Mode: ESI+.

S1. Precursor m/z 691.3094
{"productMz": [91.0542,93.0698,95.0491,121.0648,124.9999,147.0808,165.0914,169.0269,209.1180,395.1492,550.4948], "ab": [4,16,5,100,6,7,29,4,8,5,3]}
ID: By mass alone: 165.0914 C10H13O2+, 121.0648 C8H9O+, 95.0491 C6H7O+, 93.0698 C7H9+. tR 484 s.

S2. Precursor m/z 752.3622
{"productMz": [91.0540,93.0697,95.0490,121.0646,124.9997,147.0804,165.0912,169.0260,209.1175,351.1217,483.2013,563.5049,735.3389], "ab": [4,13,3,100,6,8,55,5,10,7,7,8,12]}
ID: By mass alone: 165.0912 C10H13O2+, 121.0646 C8H9O+, 93.0697 C7H9+. tR 486 s.

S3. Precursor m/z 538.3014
{"productMz": [81.0699,93.0698,95.0491,98.0600,99.0441,107.0855,109.1012,110.0964,128.1067,136.0758,154.0867,180.1388,208.1340,250.1446,262.1819,268.1562,280.1922,322.2029,398.2706,442.2587,460.2720,478.2811], "ab": [11,9,14,38,8,14,8,24,9,11,30,26,47,9,18,14,100,12,7,9,30,48], "annotation": ["C6H9+","C7H9+","C6H7O+","C5H8NO+","C5H7O2+","C8H11+","C8H13+","C7H12N+","C7H14NO+","C8H10NO+","C8H12NO2+","C11H18NO+","C12H18NO2+","C14H20NO3+","","","","","","C26H36NO5+ (C2H8O4 lost)","","C26H40NO7+ (C2H4O2 lost)"]}
ID: Ion C28H44NO9+, likely [M+H]+ of C28H43NO9; structure open. tR 488 s.

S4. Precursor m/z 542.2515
{"productMz": [81.0699,98.0600,99.0441,105.0700,110.0964,128.1071,154.0865,159.1174,180.1389,194.1180,208.1340,268.1556,302.2133,332.2234,340.1897,350.2112,412.2121,420.2523,438.2620,446.2563,454.2592,482.2395], "ab": [11,100,13,13,17,20,51,10,11,11,28,16,15,11,12,11,49,10,18,38,17,77], "annotation": ["C6H9+","C5H8NO+","C5H7O2+","C8H9+","C7H12N+","C7H14NO+","C8H12NO2+","C12H15+","C11H18NO+","C11H16NO2+","C12H18NO2+","","","","C15H31ClNO5+","","C24H30NO5+","","","","C27H36NO5+ (H5ClO3 lost)",""]}
ID: Ion C27H41ClNO8+, likely [M+H]+ of C27H40ClNO8; structure open. tR 488 s.

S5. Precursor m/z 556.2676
{"productMz": [98.0600,99.0441,107.0855,110.0965,128.1071,145.1013,150.0916,154.0864,159.1171,180.1386,208.1336,268.1549,318.2068,372.2539,398.2700,416.2808,424.2492,442.2596,460.2696,496.2460,520.2904,556.2677], "ab": [36,4,4,7,9,5,5,19,4,8,11,11,4,6,6,4,4,17,100,65,6,5], "annotation": ["C5H8NO+","C5H7O2+","","C7H12N+","C7H14NO+","C11H13+","C9H12NO+","C8H12NO2+","C12H15+","C11H18NO+","C12H18NO2+","C14H22NO4+","C19H28NO3+","C23H34NO3+","C25H36NO3+","","","C26H36NO5+","C26H38NO6+ (C2H5ClO2 lost)","C26H39ClNO6+ (C2H4O2 lost)","C28H42NO8+ (HCl lost)","precursor"]}
ID: Tentatively Spliceostatin F, CC(=O)OC(C)C=CC(=O)NC1CC(C)C(CC=C(C)C=CC2CC(O)(CCl)CC(CC(=O)O)O2)OC1C or a related isomer (C28H42ClNO8, [M+H]+). tR 489 s.
Ranked candidates for C28H42ClNO8 [M+H]+: Spliceostatin F, CC(=O)OC(C)C=CC(=O)NC1CC(C)C(CC=C(C)C=CC2CC(O)(CCl)CC(CC(=O)O)O2)OC1C (0.10) | not listed (0.90)

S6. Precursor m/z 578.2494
{"productMz": [98.0600,340.1897,341.1932,351.2142,369.2258,373.2586,394.2366,395.2408,400.2109,401.2147,412.2116,413.2153,420.2527,421.2568,439.2675,454.2587,455.2622,461.2754,481.2779,483.2567,499.2872,543.2783], "ab": [6,3,8,6,4,7,7,36,4,11,6,19,3,25,17,14,96,6,13,32,8,100], "annotation": ["C5H8NO+","","C16H30NaO6+","C18H32NaO5+","","C20H37O6+","","C20H36NaO6+","","C18H34NaO8+","","C19H34NaO8+","","C22H38NaO6+","","C27H36NO5+","C22H40NaO8+","","","","","C28H42NNaO8+•"]}
ID: Ion C28H42ClNNaO8+, likely [M+Na]+ of C28H42ClNO8; structure open. This ion alone may not settle the call. tR 489 s.

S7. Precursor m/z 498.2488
{"productMz": [84.0806,89.0595,133.0855,149.0361,194.0139,290.1401,363.2051,369.1880,439.2306,467.7327], "ab": [100,25,11,6,6,5,7,15,13,6], "annotation": ["C5H10N+","","","","","","","C17H30NaO7+","",""]}
ID: Ion C26H37NNaO7+, likely [M+Na]+ of C26H37NO7; structure open. This ion alone may not settle the call. tR 491 s.

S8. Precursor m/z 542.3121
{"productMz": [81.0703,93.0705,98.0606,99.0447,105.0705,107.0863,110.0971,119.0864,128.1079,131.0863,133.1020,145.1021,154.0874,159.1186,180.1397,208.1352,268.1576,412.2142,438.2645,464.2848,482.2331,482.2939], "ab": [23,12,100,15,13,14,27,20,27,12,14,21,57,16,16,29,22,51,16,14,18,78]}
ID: By mass alone: 98.0606 C5H8NO+, 93.0705 C7H9+, 81.0703 C6H9+. tR 491 s.

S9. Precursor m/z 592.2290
{"productMz": [98.0599,137.0235,154.0865,204.0831,208.1334,216.8920,274.9011,354.2046,414.2262,418.1777,422.2306,434.2329,452.2440,466.2362,488.2194,488.2906,510.2307,548.2408,592.2317], "ab": [26,5,8,5,6,8,5,18,14,15,6,11,50,13,100,9,7,59,45], "annotation": ["C5H8NO+","C7H5O3+","C8H12NO2+","","C12H18NO2+","","","","","C23H29ClNO4+","","C27H32NO4+","C27H34NO5+","C25H37ClNO5+","C27H35ClNO5+","","","","precursor"]}
ID: Ion C28H40ClNNaO9+, likely [M+Na]+ of C28H40ClNO9; structure open. This ion alone may not settle the call. tR 492 s.

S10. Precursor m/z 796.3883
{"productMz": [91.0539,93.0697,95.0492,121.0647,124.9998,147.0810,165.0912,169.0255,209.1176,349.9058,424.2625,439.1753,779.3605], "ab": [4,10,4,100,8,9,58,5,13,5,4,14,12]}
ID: Precursor loses NH3 to 779.3605. By mass alone: 165.0912 C10H13O2+, 121.0647 C8H9O+, 93.0697 C7H9+. tR 494 s.

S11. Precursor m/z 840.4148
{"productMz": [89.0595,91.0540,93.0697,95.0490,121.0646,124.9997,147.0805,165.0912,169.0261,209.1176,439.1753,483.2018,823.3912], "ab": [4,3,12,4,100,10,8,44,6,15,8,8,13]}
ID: By mass alone: 165.0912 C10H13O2+, 121.0646 C8H9O+, 93.0697 C7H9+. tR 495 s.

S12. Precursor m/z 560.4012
{"productMz": [75.0441,85.1011,87.0439,89.0596,98.0598,99.0441,99.9732,101.0597,131.0701,133.0861,177.1126,239.1494,281.0038,283.1759,421.4411,430.2194,431.2575,438.2651,482.2531,500.2649,543.3763], "ab": [4,6,13,100,6,4,4,8,6,51,16,4,3,9,4,5,6,6,6,18,8], "annotation": ["","C6H13+","C4H7O2+","C4H9O2+","","","","C5H9O2+","C6H11O3+","C6H13O3+","C8H17O4+","","","C12H27O7+","","","","","","",""]}
ID: Ion C26H58NO11+, likely [M+NH4]+ of C26H54O11; structure open. tR 496 s.
Ranked candidates for C26H54O11 [M+NH4]+: CC(CO)OCC(C)OCC(C)OCC(C)OCC(C)OCC(C)OCCOCCOCCOCCO (in silico) (0.12) | CC(O)COC(C)COC(C)COC(C)COC(C)COC(C)COCCOCCOCCOCCO (in silico) (0.04) | not listed (0.84)

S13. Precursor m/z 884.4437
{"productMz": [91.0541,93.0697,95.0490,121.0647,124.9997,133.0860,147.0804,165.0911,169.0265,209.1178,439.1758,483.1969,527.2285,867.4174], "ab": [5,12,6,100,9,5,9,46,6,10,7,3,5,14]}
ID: Precursor loses NH3 to 867.4174. By mass alone: 165.0911 C10H13O2+, 121.0647 C8H9O+, 95.0490 C6H7O+, 93.0697 C7H9+. tR 497 s.

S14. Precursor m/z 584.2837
{"productMz": [89.0593,98.0597,133.0861,150.0914,151.0760,154.0863,208.1334,308.1878,371.2301,454.2201,484.2692,524.2614,584.2828], "ab": [5,5,3,3,2,3,4,4,3,16,4,55,100], "annotation": ["C4H9O2+","C5H8NO+","C6H13O3+","C9H12NO+","C9H11O2+","C8H12NO2+","C12H18NO2+","","","C24H33NNaO6+","C28H38NO6+","C28H39NNaO7+ (C2H4O2 lost)","precursor"]}
ID: Tentative composition C30H43NNaO9+. tR 498 s.
Ranked candidates for C30H43NO9 [M+Na]+: CC(=O)OC(C)C=CC(=O)NC1CC(C)C(CC=C(C)C=CC2OC(CC=CC(=O)O)CC3(CO3)C2O)OC1C (in silico) (0.10) | not listed (0.90)

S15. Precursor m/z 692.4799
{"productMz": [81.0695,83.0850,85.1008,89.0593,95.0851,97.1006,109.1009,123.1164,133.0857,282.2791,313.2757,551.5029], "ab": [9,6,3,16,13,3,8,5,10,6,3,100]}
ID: By mass alone: 133.0857 C6H13O3+, 123.1164 C9H15+, 109.1009 C8H13+, 95.0851 C7H11+, 89.0593 C4H9O2+, 83.0850 C6H11+, 81.0695 C6H9+. Often a marker: 89.0593 (polyethylene glycol unit); isomers are possible. tR 498 s.

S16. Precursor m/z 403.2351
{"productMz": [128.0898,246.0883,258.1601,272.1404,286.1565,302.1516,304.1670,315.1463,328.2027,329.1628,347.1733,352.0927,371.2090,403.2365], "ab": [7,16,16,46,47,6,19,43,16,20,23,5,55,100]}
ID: Tentative formulas, best first: C21H31N4O4+ (84% of fragment height). Precursor loses CH4O to 371.2090, C2H5NO2 to 328.2027. tR 500 s.

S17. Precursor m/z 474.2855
{"productMz": [69.0697,81.0334,93.0697,95.0855,98.0600,107.0855,110.0965,119.0856,121.0650,128.1071,131.0855,145.1014,154.0864,157.1016,159.1170,180.1387,183.1170,197.1331,199.1487,208.1339,396.2575,414.2660], "ab": [14,13,15,13,92,15,38,14,14,53,17,25,66,20,19,26,13,14,13,17,15,100], "annotation": ["C5H9+","C5H5O+","C7H9+","C7H11+","C5H8NO+","C8H11+","C7H12N+","C9H11+","C8H9O+","C7H14NO+","C10H11+","C11H13+","C8H12NO2+","C12H13+","C12H15+","C11H18NO+","C14H15+","C15H17+","C15H19+","C12H18NO2+","",""]}
ID: Composition C27H40NO6+; not identified further. tR 501 s.

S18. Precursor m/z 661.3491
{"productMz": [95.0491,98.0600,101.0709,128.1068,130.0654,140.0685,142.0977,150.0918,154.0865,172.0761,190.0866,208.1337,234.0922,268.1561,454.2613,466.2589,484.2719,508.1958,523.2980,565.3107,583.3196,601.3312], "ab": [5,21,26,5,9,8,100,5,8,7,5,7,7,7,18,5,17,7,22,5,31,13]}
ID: By mass alone: 154.0865 C8H12NO2+, 142.0977 C6H12N3O+, 130.0654 C9H8N+, 101.0709 C4H9N2O+, 98.0600 C5H8NO+. tR 501 s.

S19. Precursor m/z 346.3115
{"productMz": [91.0542,254.2483,346.3109], "ab": [100,30,34], "annotation": ["C7H7+","C16H32NO+ (C7H8 lost)","precursor"]}
ID: Ion C23H40NO+, likely [M]+ of C23H40NO; structure open. tR 502 s.
Ranked candidates for C23H40NO [M]+: CC(=O)CCCCCCCCCCCC[N+](C)(C)Cc1ccccc1 (0.06) | CCCCCCCCCCCC(=O)CC[N+](C)(C)Cc1ccccc1 (in silico) (0.04) | CCCCCCCCC(=O)CCCCC[N+](C)(C)Cc1ccccc1 (in silico) (0.03) | not listed (0.87)

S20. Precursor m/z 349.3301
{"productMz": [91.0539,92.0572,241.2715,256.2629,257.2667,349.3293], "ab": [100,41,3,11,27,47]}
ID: Composition C23H42NO+; not identified further. What was isolated is the M+1 isotope of that ion. tR 502 s.

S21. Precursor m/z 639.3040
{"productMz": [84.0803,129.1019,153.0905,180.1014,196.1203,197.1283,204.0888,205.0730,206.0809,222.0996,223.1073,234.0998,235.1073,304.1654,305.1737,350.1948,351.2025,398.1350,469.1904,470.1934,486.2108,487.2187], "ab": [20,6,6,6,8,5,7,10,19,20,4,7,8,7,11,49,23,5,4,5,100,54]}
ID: Tentative composition C28H48NO15+. What was isolated is the M+1 isotope of that ion. tR 503 s.

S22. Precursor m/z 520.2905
{"productMz": [93.0700,98.0602,99.0442,107.0857,110.0966,119.0857,128.1072,131.0858,141.0549,145.1015,154.0866,157.1016,159.1172,180.1389,185.1330,199.1487,208.1338,268.1553,300.1972,318.2075,442.2600,460.2702], "ab": [6,36,8,6,18,6,22,6,5,9,35,7,13,13,7,5,12,14,8,27,19,100], "annotation": ["C7H9+","C5H8NO+","C5H7O2+","C8H11+","C7H12N+","C9H11+","C7H14NO+","C10H11+","C7H9O3+","C11H13+","C8H12NO2+","C12H13+","C12H15+","C11H18NO+","C14H17+","C15H19+","C12H18NO2+","C14H22NO4+","","C19H28NO3+","C26H36NO5+ (C2H6O3 lost)","C26H38NO6+ (C2H4O2 lost)"]}
ID: Tentatively CC(=O)OC(C)C=CC(=O)NC1CC(C)C(CC=C(C)C=CC2OC(CC=O)CC3(CO3)C2O)OC1C or a related isomer (C28H41NO8, [M+H]+). tR 503 s.
Ranked candidates: Thailanstatin D, CC(=O)OC(C)C=CC(=O)NC1CC(C)C(CC=C(C)C=CC2CC3(CO3)CC(CC(=O)O)O2)OC1C as [M+H]+ (0.20) | CC(=O)OC(C)C=CC(=O)NC1CC(C)C(CC=C(C)C=CC2OC(CC(=O)O)CC(CO)C2O)OC1C as [M+H-H2O]+ (0.04) | CC(=O)OC(C)C=CC(=O)NC1CC(C)C(CC=C(C)C=CC2OC(CC=O)CC3(CO3)C2O)OC1C as [M+H]+ (0.04) | not listed (0.72)

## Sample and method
Source: Burkholderia
Mass spectrometer: Orbitrap ID-X
Preparation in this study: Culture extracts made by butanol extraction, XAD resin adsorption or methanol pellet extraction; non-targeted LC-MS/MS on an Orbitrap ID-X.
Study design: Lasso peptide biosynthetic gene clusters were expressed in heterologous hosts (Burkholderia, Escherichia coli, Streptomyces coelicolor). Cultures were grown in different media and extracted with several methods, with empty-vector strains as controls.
Sample metadata: medium: M9; extract: butanol; method: Orbitrap ID-X LC-MS/MS
Dataset: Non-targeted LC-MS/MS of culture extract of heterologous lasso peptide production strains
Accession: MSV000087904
